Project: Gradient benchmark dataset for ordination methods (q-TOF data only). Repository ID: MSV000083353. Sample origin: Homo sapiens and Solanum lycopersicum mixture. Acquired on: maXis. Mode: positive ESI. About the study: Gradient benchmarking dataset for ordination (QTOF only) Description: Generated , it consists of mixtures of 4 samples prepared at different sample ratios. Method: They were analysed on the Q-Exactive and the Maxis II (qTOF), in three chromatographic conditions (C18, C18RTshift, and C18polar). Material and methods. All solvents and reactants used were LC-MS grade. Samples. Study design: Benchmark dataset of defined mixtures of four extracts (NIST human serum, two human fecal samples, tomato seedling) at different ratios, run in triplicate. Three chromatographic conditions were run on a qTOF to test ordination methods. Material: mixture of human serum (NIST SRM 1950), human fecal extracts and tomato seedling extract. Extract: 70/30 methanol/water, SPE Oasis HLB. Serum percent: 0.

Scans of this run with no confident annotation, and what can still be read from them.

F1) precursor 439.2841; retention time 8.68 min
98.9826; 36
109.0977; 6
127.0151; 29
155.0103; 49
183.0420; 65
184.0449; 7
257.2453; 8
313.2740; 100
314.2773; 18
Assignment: Tentatively CCCCCCCCCCCCCCCC(=O)OCC(O)COP(=O)(O)OCC or a related isomer (C21H43O7P, [M+H]+). This scan alone may not settle the call.
Peak formulas, by exact mass: 313.2740: C19H37O3+ | 257.2453: C16H33O2+ | 183.0420: C5H12O5P+ | 155.0103: C3H8O5P+ | 127.0151: C2H8O4P+
Possible structures for C21H43O7P [M+H]+ (probability): CCCCCCCCCCCCCCCC(=O)OCC(O)COP(=O)(O)OCC 59% | none of these 41%

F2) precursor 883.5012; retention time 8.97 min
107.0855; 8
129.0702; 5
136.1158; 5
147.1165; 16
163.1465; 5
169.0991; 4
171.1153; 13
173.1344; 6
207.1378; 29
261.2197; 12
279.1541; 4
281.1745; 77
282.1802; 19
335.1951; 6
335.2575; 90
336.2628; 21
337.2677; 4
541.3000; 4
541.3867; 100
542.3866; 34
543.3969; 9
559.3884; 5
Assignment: Small ions: 147.1165 C11H15+, 107.0855 C8H11+.

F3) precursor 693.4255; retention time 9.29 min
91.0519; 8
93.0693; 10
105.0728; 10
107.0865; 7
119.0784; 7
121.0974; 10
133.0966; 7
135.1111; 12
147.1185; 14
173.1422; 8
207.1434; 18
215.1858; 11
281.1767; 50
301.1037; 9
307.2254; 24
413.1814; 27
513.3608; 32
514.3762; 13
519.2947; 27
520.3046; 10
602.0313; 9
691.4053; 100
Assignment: Ion formula probably C38H61O11+.
